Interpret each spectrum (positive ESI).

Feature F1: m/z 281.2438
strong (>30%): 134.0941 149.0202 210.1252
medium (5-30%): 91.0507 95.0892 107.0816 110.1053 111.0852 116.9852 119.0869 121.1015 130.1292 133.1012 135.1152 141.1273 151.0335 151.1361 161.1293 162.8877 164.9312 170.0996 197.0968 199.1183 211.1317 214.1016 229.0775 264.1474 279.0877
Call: No annotation. Elutes at 12.3 min.

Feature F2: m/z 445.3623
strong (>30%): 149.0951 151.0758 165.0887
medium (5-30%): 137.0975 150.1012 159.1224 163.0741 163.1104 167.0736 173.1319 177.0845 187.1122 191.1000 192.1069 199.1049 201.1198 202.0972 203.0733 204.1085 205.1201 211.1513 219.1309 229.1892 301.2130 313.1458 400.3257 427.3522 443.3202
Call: Precursor loses H2O to 427.3522. Fragments with one fitting formula: 173.1319 C13H17+, 159.1224 C6H15N4O+. Elutes at 12.4 min.

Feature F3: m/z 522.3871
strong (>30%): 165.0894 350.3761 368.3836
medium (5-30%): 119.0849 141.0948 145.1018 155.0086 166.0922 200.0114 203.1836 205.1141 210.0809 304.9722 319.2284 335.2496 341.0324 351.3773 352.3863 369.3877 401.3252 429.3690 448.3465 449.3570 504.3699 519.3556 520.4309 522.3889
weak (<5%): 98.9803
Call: Fragments with one fitting formula: 145.1018 C11H13+, 119.0849 C9H11+. Elutes at 12.4 min.

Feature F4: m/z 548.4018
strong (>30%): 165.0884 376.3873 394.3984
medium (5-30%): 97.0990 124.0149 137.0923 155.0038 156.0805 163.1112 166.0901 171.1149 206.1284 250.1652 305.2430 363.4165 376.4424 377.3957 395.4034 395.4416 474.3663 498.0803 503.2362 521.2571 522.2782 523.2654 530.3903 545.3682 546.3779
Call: Precursor loses H2O to 530.3903. Fragments with one fitting formula: 156.0805 C11H10N+. Elutes at 12.5 min.

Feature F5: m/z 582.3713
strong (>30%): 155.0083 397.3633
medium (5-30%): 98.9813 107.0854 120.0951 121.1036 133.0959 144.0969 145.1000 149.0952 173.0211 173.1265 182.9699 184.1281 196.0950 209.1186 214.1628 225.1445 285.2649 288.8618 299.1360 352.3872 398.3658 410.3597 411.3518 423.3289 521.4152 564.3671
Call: Fragments with one fitting formula: 133.0959 C5H13N2O2+, 107.0854 C8H11+. Elutes at 12.7 min.

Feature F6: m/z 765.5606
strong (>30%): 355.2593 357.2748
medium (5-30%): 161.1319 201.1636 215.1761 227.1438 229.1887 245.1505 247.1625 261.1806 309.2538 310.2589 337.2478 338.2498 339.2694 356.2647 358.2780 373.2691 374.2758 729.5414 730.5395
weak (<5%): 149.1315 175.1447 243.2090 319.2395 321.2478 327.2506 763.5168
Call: Tentative composition C48H77O7+. This scan alone may not settle the call. Some main peaks are unassigned, so the spectrum may be mixed. Elutes at 12.7 min.

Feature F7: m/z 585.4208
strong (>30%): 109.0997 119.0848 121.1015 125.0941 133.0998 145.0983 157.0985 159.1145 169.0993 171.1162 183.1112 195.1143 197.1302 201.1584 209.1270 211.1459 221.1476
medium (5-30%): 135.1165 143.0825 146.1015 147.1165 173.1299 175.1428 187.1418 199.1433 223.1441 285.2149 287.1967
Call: Fragments with one fitting formula: 171.1162 C13H15+, 147.1165 C11H15+, 135.1165 C10H15+, 121.1015 C9H13+. Elutes at 12.8 min.

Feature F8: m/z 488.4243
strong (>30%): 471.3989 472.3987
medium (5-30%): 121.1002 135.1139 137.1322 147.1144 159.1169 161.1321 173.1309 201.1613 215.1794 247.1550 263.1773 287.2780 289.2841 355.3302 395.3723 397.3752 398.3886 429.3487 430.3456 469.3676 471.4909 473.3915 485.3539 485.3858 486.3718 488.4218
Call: Precursor loses NH3 to 471.3989, C3H9N to 429.3487. Fragments with one fitting formula: 161.1321 C12H17+, 159.1169 C12H15+, 137.1322 C10H17+. Elutes at 12.8 min.

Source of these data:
Organisms in the study include: Homo sapiens, Rattus norvegicus
MS platform: maXis
Preparation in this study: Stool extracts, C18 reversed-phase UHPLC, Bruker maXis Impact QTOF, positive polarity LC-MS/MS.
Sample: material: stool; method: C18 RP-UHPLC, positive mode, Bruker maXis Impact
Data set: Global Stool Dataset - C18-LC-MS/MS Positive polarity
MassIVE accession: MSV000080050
